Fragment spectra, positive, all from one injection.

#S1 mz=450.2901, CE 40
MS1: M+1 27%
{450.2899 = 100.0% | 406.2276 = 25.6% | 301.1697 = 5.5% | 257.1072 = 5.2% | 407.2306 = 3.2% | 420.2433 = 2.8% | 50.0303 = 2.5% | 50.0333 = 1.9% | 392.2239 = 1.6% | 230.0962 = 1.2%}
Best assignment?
Peaks explained: 420.2433 C29H30N3+, 406.2276 C28H28N3+, 301.1697 C21H21N2+, 257.1072 C18H13N2+. Best ion formula, uncertain: C31H36N3+. Retention 6.4 min.

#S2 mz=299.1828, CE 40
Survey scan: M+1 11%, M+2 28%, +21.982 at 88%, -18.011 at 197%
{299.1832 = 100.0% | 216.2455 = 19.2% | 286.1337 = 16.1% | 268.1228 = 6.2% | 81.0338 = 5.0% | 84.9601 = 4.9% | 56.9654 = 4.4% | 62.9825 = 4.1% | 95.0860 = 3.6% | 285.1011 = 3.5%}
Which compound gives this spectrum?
Best ion formula, uncertain: C14H28NaO5+. Another ion of the same compound would help confirm this. Retention 6.1 min.

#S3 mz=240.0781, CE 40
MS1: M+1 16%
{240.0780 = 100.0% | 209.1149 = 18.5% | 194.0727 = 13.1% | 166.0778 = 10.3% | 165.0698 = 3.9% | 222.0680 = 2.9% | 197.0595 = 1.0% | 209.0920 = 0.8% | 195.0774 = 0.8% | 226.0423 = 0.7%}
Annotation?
Losses from the precursor: H2O to 222.0680, CH2O2 to 194.0727, C2H2O3 to 166.0778. No confident formula. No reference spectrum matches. Retention 6.2 min.

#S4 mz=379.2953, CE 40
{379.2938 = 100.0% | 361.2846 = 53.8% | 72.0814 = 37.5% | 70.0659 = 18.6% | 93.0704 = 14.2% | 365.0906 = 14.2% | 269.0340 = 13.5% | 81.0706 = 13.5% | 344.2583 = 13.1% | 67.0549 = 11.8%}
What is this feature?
Fragment formulas: 361.2846 C22H37N2O2+, 93.0704 C7H9+, 72.0814 C4H10N+, 70.0659 C4H8N+. A weak lead: FA 18:4;O2 amide of putrescine, C22H38N2O3, [M+H]+. The spectrum may be mixed. Retention 6.1 min.

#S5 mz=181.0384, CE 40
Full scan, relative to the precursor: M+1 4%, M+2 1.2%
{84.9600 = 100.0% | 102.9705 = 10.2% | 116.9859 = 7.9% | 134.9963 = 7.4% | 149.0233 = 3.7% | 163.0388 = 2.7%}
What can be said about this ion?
Likely inorganic or metal-containing ion. Retention 6.6 min.

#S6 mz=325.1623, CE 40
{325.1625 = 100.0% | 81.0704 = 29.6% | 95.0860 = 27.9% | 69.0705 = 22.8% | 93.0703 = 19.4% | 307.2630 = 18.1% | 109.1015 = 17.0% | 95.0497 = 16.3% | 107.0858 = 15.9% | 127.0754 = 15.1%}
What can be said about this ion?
Main product ions: 95.0860 C7H11+, 93.0703 C7H9+, 81.0704 C6H9+, 69.0705 C5H9+. C15H26NaO6+; most likely C15H26O6 as [M+Na]+. No structure assigned. The spectrum may be mixed. Retention 6.1 min.

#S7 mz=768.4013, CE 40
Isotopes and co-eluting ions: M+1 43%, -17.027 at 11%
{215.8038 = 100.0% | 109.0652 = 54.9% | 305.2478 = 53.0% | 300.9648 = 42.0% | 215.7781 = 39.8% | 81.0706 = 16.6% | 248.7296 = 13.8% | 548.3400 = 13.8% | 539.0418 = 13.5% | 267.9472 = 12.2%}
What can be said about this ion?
Best ion formula, uncertain: C35H62NO17+. Another ion of the same compound would help confirm this. Some main peaks are unassigned, so the spectrum may be mixed. Retention 6.0 min.

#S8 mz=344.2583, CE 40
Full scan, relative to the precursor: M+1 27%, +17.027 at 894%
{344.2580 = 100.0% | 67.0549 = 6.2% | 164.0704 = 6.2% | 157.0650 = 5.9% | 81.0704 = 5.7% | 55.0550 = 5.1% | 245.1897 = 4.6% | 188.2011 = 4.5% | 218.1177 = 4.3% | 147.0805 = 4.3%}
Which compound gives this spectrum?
Peaks explained: 188.2011 C11H26NO+, 164.0704 C9H10NO2+, 157.0650 C11H9O+, 81.0704 C6H9+, 67.0549 C5H7+, 55.0550 C4H7+. Best ion formula, uncertain: C22H34NO2+. Retention 6.5 min.

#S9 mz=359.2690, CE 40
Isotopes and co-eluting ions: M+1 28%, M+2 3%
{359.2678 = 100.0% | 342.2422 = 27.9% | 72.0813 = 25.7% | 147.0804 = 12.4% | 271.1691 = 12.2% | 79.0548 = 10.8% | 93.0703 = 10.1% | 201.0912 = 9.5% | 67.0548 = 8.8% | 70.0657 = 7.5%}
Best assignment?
Fragments with one fitting formula: 93.0703 C7H9+, 79.0548 C6H7+, 72.0813 C4H10N+. No confident formula. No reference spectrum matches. Retention 6.3 min.

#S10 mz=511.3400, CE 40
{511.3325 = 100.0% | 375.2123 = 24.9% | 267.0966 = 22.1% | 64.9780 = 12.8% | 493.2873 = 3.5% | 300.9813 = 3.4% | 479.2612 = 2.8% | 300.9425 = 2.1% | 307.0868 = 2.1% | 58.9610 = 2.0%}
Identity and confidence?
No confident formula. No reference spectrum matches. The spectrum may be mixed. Retention 6.3 min.

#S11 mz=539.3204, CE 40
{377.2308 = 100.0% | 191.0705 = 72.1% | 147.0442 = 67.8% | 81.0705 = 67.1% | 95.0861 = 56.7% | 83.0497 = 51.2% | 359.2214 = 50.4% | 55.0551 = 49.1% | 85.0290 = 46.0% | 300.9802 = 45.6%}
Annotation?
Fragments with one fitting formula: 95.0861 C7H11+, 83.0497 C5H7O+, 81.0705 C6H9+. Ranked ion formulas (unconfirmed): C23H48N4O8P+ 0.35. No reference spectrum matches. The spectrum may be mixed. Retention 6.0 min.

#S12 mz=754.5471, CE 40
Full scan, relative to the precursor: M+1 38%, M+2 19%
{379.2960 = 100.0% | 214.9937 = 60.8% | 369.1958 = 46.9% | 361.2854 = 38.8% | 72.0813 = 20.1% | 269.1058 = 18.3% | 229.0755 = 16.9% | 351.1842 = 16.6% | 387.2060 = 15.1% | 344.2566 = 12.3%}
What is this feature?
Fragments with one fitting formula: 72.0813 C4H10N+. No confident formula. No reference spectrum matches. Retention 6.4 min.

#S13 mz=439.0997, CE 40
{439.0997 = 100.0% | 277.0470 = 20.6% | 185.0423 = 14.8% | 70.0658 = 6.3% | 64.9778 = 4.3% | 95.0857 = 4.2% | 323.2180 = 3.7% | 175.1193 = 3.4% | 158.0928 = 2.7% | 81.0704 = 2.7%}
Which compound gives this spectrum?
Losses from the precursor: C6H10O5 to 277.0470. Fragments with one fitting formula: 158.0928 C6H12N3O2+, 95.0857 C7H11+, 70.0658 C4H8N+. Often a marker: 70.0658 (proline immonium); isomers are possible. No confident formula. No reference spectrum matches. The spectrum may be mixed. Retention 6.2 min.

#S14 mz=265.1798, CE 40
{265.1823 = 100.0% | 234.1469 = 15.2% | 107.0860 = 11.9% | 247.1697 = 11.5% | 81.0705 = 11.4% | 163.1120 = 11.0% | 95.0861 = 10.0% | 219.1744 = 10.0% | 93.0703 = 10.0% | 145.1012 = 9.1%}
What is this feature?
Losses from the precursor: H2O to 247.1697, CH2O2 to 219.1744. Fragments with one fitting formula: 163.1120 C11H15O+, 107.0860 C8H11+, 81.0705 C6H9+. No confident formula. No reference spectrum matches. The spectrum may be mixed. Retention 6.0 min.

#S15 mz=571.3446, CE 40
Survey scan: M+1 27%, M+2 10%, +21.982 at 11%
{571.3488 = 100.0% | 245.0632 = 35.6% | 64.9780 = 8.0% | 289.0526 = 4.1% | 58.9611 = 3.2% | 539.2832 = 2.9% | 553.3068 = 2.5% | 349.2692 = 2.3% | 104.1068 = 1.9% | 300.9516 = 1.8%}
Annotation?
Fragments with one fitting formula: 104.1068 C5H14NO+. No confident formula. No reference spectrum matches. Retention 6.2 min.

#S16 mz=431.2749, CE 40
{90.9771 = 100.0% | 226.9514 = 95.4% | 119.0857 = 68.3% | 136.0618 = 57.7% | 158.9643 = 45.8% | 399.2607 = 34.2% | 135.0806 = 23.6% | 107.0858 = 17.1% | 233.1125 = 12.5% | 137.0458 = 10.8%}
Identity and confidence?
Fragments with one fitting formula: 135.0806 C9H11O+, 119.0857 C9H11+, 107.0858 C8H11+. No confident formula. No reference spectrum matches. The spectrum may be mixed. Retention 6.7 min.

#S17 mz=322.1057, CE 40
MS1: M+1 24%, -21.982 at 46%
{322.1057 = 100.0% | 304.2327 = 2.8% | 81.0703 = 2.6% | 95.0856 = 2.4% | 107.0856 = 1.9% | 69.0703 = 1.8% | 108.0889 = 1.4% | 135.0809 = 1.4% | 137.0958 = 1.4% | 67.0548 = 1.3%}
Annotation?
Fragments with one fitting formula: 107.0856 C8H11+, 95.0856 C7H11+, 81.0703 C6H9+. No confident formula. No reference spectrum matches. Retention 6.5 min.

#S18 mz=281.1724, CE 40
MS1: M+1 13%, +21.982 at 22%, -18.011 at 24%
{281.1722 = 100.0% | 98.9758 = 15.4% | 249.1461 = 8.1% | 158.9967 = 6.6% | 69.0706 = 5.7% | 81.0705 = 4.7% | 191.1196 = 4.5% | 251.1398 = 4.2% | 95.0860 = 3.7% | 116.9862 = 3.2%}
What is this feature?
Losses from the precursor: CH4O to 249.1461. Ion formula C14H26NaO4+; adduct and structure open. A better scan would help confirm this. Retention 6.0 min.

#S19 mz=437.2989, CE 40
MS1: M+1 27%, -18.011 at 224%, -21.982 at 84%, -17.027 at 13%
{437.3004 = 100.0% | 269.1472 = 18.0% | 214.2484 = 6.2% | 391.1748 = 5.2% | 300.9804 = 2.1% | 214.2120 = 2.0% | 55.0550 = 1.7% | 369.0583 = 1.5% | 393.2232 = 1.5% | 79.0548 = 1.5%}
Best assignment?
Best ion formula, uncertain: C22H42N2NaO5+. Another ion of the same compound would help confirm this. Retention 6.5 min.

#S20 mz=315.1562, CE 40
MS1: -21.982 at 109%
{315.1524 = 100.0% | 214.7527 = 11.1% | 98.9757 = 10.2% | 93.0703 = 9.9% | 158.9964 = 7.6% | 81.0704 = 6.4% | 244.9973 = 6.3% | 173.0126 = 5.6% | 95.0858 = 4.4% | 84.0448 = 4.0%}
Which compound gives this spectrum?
Fragments with one fitting formula: 95.0858 C7H11+, 93.0703 C7H9+, 81.0704 C6H9+. No confident formula. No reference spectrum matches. Retention 6.0 min.

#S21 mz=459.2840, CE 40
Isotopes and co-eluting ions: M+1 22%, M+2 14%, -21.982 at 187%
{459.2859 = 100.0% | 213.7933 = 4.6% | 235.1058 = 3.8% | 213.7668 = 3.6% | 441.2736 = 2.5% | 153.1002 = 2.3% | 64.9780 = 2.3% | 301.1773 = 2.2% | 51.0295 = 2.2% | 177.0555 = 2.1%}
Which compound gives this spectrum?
Losses from the precursor: H2O to 441.2736. No confident formula. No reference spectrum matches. Retention 6.1 min.

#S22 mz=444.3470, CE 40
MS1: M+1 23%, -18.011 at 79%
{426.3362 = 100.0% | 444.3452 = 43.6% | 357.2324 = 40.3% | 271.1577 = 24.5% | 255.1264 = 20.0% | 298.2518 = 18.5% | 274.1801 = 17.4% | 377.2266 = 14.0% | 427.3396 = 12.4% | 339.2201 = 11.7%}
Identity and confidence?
Peaks explained: 426.3362 C28H44NO2+, 274.1801 C17H24NO2+. Best ion formula, uncertain: C28H46NO3+. Retention 6.3 min.

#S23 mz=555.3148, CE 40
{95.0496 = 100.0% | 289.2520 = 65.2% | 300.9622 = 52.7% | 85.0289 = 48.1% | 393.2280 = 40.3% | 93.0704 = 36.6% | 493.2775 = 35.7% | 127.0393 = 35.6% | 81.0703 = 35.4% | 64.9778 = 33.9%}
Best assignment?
Fragments with one fitting formula: 95.0496 C6H7O+, 93.0704 C7H9+, 85.0289 C4H5O2+. No confident formula. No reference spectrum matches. The spectrum may be mixed. Retention 6.0 min.

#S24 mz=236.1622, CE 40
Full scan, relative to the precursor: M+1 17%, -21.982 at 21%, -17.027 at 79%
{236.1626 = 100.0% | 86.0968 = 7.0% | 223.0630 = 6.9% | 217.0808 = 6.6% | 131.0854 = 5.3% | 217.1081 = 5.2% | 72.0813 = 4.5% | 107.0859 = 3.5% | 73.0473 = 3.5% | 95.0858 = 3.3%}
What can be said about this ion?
Fragments with one fitting formula: 95.0858 C7H11+, 86.0968 C5H12N+, 72.0813 C4H10N+. Often a marker: 86.0968 (leucine or isoleucine immonium); isomers are possible. No confident formula. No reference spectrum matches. Retention 6.2 min.

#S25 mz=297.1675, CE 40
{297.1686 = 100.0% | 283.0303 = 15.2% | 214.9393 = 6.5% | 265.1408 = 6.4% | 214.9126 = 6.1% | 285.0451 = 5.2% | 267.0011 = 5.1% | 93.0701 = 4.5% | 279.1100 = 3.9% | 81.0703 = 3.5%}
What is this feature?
Best ion formula, uncertain: C14H26NaO5+. The call may need more than this one scan. The spectrum may be mixed. Retention 6.1 min.

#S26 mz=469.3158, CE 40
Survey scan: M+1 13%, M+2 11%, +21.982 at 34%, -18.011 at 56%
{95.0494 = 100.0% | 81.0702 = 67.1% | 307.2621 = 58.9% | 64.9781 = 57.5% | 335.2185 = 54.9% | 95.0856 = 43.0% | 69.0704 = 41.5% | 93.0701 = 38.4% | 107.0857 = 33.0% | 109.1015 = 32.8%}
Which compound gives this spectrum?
Fragments with one fitting formula: 95.0856 C7H11+, 95.0494 C6H7O+, 81.0702 C6H9+. No confident formula. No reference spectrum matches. Retention 6.3 min.

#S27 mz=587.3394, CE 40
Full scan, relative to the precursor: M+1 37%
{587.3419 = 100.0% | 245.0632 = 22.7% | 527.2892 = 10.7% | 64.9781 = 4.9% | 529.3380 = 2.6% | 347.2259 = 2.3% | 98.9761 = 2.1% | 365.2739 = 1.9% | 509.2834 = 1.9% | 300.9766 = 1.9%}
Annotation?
No confident formula. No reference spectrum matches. Retention 6.1 min.

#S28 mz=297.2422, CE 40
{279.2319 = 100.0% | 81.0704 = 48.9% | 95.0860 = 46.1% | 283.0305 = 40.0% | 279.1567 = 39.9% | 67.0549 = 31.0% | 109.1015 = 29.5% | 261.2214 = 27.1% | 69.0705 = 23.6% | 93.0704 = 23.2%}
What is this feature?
Losses from the precursor: H2O to 279.2319. Main product ions: 279.2319 C18H31O2+, 95.0860 C7H11+, 81.0704 C6H9+, 67.0549 C5H7+. A weak lead: FA 18:1;O2, C18H34O4, [M+H-H2O]+. The spectrum may be mixed. Retention 6.3 min.

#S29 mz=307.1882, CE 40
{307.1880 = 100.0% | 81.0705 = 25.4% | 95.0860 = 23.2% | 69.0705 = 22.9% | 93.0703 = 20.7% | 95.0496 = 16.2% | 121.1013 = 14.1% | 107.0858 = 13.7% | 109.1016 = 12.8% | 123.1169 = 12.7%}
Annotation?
Fragments with one fitting formula: 95.0860 C7H11+, 81.0705 C6H9+, 69.0705 C5H9+. No confident formula. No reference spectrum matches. The spectrum may be mixed. Retention 6.1 min.

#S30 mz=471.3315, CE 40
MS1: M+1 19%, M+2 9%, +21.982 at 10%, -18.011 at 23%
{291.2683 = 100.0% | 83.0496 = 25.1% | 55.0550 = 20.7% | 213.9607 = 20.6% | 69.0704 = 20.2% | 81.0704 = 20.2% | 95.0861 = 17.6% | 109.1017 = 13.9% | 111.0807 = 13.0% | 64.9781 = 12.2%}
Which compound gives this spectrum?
Losses from the precursor: C6H12O6 to 291.2683. Ranked ion formulas (unconfirmed): C26H47O7+ 0.76. If right, neutral C26H46O7, [M+H]+. If C26H47O7+: peaks explained: 291.2683 C20H35O+, 83.0496 C5H7O+. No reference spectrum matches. Retention 6.1 min.

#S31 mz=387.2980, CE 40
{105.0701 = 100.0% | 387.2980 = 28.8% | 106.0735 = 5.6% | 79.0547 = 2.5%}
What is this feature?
Fragments with one fitting formula: 105.0701 C8H9+. Ranked ion formulas (unconfirmed): C22H40N2NaO2+ 0.23. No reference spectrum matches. The spectrum may be mixed. Retention 6.7 min.

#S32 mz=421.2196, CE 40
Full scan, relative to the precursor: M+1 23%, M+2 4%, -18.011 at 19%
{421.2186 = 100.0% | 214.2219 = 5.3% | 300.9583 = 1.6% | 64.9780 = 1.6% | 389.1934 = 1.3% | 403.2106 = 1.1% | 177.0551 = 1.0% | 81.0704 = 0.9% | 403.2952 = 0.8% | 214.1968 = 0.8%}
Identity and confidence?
Losses from the precursor: H2O to 403.2106, CH4O to 389.1934. Fragments with one fitting formula: 81.0704 C6H9+. No confident formula. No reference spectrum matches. Retention 6.0 min.

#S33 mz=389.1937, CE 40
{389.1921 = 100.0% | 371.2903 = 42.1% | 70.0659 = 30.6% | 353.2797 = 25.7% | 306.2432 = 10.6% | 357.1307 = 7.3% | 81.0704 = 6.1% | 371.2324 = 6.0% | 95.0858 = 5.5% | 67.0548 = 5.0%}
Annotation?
Fragments with one fitting formula: 95.0858 C7H11+, 81.0704 C6H9+, 70.0659 C4H8N+. Often a marker: 70.0659 (proline immonium); isomers are possible. No confident formula. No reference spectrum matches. The spectrum may be mixed. Retention 6.0 min.

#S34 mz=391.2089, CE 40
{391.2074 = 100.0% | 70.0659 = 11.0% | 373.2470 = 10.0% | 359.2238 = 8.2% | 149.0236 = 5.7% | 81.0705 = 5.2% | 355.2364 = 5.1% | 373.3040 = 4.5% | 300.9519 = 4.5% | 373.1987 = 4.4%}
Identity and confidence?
Losses from the precursor: H2O to 373.1987. Fragments with one fitting formula: 81.0705 C6H9+, 70.0659 C4H8N+. Often a marker: 70.0659 (proline immonium); isomers are possible. No confident formula. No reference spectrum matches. The spectrum may be mixed. Retention 6.3 min.

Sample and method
Organism: Triticum aestivum
MS platform: Thermo Q Exactive HF-X Orbitrap
Strain: Zhoumai 22
Extract: 80% methanol
Material: grain
Method: positive polarity, C18
This injection: sample source: wheat grains; chromatography: Reversed phase; Thermo Hypersil GOLD C18 (100 x 2.1mm, 1.9um)
Title: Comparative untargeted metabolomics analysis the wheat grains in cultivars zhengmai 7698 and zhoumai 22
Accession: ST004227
